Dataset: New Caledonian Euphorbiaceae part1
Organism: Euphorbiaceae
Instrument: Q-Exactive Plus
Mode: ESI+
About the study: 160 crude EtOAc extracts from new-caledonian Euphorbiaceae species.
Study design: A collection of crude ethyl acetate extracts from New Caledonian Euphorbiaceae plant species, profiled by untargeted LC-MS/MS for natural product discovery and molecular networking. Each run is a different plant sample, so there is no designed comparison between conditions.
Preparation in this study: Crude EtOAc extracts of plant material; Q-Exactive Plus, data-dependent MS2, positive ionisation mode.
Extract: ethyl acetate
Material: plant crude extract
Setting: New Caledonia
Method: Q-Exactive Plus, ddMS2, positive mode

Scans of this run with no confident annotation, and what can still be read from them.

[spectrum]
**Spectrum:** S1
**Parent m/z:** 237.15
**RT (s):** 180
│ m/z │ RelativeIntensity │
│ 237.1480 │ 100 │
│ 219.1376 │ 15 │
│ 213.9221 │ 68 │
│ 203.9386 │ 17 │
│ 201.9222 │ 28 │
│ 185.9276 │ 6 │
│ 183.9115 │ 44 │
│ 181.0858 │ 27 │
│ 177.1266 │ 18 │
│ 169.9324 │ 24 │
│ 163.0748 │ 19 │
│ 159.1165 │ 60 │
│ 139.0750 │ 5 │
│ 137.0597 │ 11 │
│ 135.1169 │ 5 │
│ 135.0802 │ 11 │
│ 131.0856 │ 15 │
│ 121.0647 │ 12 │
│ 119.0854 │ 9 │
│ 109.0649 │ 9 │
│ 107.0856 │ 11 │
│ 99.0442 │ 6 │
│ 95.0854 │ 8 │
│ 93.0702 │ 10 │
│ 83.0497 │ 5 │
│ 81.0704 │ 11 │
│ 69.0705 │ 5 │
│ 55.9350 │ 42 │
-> Fragments with one fitting formula: 159.1165 C12H15+, 135.1169 C10H15+, 135.0802 C9H11O+, 131.0856 C10H11+, 121.0647 C8H9O+, 119.0854 C9H11+, 109.0649 C7H9O+, 107.0856 C8H11+, 99.0442 C5H7O2+, 95.0854 C7H11+, 93.0702 C7H9+, 83.0497 C5H7O+, 81.0704 C6H9+, 69.0705 C5H9+.

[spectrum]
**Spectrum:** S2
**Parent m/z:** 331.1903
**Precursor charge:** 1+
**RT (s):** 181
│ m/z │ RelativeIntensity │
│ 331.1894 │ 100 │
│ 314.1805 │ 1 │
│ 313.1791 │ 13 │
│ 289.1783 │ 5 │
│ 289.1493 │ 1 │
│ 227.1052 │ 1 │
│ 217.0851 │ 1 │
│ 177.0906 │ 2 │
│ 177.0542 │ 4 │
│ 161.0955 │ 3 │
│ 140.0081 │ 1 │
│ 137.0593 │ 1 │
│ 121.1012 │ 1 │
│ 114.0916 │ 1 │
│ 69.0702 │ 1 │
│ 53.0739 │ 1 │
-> Fragments with one fitting formula: 114.0916 C6H12NO+, 69.0702 C5H9+.

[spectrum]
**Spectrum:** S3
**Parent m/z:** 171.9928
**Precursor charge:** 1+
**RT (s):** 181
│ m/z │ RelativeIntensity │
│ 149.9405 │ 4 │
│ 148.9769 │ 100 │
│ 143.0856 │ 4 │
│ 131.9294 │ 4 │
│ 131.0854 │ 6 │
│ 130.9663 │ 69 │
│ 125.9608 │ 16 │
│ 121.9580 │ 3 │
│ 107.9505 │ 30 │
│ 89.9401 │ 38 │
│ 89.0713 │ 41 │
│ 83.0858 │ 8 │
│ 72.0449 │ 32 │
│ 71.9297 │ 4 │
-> Likely inorganic or metal-containing ion.

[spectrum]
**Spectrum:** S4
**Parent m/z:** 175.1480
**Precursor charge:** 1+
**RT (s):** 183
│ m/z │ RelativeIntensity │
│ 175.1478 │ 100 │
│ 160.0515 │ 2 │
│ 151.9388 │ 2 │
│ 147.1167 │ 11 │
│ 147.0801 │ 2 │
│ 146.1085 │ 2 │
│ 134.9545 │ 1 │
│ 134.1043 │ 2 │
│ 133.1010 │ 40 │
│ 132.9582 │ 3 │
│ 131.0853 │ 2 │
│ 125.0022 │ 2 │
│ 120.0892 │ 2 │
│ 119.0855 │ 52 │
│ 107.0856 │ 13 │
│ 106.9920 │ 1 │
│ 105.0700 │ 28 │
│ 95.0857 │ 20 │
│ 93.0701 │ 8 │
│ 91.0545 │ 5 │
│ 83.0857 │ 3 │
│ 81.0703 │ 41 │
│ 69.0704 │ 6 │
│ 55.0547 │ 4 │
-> Fragments with one fitting formula: 147.1167 C11H15+, 119.0855 C9H11+, 107.0856 C8H11+, 105.0700 C8H9+, 95.0857 C7H11+, 93.0701 C7H9+, 91.0545 C7H7+, 81.0703 C6H9+, 69.0704 C5H9+, 55.0547 C4H7+.

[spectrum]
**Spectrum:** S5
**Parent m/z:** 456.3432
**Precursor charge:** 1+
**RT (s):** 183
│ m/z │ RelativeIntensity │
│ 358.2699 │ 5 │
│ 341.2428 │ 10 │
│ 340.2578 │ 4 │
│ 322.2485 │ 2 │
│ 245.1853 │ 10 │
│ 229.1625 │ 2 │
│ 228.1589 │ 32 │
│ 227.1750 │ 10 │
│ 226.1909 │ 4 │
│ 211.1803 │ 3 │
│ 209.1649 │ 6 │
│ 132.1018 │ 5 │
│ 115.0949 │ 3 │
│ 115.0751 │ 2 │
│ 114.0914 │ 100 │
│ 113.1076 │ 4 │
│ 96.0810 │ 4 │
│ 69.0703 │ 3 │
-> Fragments with one fitting formula: 114.0914 C6H12NO+.

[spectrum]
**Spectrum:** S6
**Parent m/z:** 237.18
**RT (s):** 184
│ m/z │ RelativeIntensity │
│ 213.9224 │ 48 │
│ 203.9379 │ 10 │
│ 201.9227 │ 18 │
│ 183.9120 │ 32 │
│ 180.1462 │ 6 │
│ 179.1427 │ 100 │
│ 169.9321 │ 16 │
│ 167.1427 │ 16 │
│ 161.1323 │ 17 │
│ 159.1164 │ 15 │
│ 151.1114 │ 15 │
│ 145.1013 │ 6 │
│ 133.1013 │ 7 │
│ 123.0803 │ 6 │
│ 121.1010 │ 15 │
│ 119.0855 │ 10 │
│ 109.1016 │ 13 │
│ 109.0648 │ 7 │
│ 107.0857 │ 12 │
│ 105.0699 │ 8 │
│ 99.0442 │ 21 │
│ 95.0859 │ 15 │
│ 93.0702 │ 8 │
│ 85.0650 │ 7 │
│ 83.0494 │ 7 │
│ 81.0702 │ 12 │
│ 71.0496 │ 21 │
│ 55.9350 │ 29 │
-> Not annotated.

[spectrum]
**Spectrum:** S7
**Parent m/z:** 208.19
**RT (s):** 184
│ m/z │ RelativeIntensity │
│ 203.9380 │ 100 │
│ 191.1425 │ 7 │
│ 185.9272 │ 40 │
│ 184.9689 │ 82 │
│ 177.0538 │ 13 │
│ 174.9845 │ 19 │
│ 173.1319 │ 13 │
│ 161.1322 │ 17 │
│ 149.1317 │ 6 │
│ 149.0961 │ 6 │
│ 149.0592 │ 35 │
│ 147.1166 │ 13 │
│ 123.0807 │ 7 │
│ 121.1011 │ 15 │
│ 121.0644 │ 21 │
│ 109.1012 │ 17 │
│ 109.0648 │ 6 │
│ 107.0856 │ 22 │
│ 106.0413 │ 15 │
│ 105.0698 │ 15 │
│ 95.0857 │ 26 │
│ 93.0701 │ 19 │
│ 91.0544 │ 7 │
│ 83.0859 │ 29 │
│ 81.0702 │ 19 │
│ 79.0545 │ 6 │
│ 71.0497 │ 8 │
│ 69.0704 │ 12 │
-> Unknown.

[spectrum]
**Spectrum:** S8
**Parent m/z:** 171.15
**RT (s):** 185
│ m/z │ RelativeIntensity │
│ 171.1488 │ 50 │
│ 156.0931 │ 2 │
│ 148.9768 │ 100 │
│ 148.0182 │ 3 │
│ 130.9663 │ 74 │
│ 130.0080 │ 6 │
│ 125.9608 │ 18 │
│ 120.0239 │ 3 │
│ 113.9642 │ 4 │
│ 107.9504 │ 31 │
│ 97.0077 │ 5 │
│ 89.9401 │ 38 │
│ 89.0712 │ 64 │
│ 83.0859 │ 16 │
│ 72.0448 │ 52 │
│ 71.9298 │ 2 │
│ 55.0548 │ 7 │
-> Fragments with one fitting formula: 89.0712 C3H9N2O+, 83.0859 C6H11+, 72.0448 C3H6NO+, 55.0548 C4H7+.

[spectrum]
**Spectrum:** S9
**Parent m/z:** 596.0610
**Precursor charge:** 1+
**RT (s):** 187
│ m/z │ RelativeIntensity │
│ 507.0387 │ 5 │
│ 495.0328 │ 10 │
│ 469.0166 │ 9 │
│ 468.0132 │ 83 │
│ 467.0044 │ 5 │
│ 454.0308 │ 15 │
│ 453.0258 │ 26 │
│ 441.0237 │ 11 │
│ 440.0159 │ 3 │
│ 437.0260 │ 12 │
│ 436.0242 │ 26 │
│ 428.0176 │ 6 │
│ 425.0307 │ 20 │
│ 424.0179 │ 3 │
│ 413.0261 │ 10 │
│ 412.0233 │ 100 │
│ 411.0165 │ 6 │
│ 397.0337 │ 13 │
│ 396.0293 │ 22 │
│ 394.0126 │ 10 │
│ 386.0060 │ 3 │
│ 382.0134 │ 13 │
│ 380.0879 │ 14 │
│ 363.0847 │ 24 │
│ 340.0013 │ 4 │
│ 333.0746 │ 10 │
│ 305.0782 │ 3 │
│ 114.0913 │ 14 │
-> Likely inorganic or metal-containing ion. This scan alone may not settle the call.

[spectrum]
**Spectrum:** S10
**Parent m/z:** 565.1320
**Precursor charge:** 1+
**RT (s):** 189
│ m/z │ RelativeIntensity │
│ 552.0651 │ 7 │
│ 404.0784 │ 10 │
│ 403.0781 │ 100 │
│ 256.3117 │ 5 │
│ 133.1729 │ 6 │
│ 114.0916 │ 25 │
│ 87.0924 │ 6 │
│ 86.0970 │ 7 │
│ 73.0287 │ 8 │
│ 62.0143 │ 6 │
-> Fragments with one fitting formula: 114.0916 C6H12NO+, 86.0970 C5H12N+, 73.0287 C3H5O2+.

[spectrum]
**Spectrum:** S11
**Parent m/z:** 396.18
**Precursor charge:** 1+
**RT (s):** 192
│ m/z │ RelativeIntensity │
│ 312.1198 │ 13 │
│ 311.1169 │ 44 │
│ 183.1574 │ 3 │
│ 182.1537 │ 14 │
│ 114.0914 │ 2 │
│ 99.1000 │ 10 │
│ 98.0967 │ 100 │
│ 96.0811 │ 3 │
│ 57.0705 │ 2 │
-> Tentatively CC(C)CC(=O)N1CCCC(COc2cccc3c2C(N)=NS(=O)(=O)N3)C1 (C18H26N4O4S, [M+H]+). The selected precursor is its M+1 isotope peak.

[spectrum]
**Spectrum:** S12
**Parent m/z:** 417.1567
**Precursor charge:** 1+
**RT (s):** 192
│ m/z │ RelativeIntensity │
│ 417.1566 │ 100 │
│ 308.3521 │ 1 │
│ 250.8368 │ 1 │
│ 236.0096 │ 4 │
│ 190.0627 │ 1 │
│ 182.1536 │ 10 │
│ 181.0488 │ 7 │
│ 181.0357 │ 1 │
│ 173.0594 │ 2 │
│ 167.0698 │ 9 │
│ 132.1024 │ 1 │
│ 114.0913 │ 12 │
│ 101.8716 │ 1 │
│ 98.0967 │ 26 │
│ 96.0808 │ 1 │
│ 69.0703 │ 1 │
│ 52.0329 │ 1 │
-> Fragments with one fitting formula: 114.0913 C6H12NO+, 98.0967 C6H12N+.

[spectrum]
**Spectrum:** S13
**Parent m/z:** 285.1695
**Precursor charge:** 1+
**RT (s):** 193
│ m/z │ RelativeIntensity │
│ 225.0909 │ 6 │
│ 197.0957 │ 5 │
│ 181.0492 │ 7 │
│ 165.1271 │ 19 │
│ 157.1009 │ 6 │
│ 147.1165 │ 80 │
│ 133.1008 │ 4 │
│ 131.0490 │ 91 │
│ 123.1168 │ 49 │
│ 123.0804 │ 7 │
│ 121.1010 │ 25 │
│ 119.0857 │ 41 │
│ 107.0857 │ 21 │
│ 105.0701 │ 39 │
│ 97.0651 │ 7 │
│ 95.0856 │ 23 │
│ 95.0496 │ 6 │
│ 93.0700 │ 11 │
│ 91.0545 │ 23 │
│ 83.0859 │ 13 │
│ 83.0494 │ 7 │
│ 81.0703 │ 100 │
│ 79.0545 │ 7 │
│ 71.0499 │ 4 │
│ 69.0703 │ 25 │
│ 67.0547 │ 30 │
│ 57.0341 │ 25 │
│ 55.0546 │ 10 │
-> Fragments with one fitting formula: 147.1165 C11H15+, 123.1168 C9H15+, 123.0804 C8H11O+, 119.0857 C9H11+, 107.0857 C8H11+, 105.0701 C8H9+, 97.0651 C6H9O+, 95.0856 C7H11+, 95.0496 C6H7O+, 93.0700 C7H9+, 91.0545 C7H7+, 83.0859 C6H11+, 83.0494 C5H7O+, 81.0703 C6H9+, 79.0545 C6H7+, 69.0703 C5H9+, 67.0547 C5H7+, 57.0341 C3H5O+, 55.0546 C4H7+. Possible markers: 91.0545 (benzyl or tropylium).

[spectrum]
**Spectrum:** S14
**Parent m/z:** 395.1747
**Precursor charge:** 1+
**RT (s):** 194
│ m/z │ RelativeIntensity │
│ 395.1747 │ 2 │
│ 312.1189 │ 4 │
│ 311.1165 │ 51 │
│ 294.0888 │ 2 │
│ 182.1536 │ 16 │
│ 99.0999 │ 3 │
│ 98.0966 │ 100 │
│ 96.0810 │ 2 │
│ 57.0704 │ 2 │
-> Fragments with one fitting formula: 98.0966 C6H12N+.

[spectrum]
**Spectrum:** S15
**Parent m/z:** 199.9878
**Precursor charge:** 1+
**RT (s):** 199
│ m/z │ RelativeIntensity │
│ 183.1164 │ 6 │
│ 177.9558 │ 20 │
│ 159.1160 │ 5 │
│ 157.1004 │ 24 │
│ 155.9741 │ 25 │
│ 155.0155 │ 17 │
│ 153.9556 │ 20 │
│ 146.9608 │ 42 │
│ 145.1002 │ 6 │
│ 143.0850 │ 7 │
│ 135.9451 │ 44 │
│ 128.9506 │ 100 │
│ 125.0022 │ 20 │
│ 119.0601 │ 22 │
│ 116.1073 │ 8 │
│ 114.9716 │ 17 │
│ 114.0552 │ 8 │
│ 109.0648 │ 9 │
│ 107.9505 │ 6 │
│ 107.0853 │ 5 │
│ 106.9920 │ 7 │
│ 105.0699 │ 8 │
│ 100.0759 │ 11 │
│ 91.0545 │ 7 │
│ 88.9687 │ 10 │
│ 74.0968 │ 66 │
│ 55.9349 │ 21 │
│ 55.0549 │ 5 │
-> Reads as iron adduct ion (FeC5H8N2O3+).
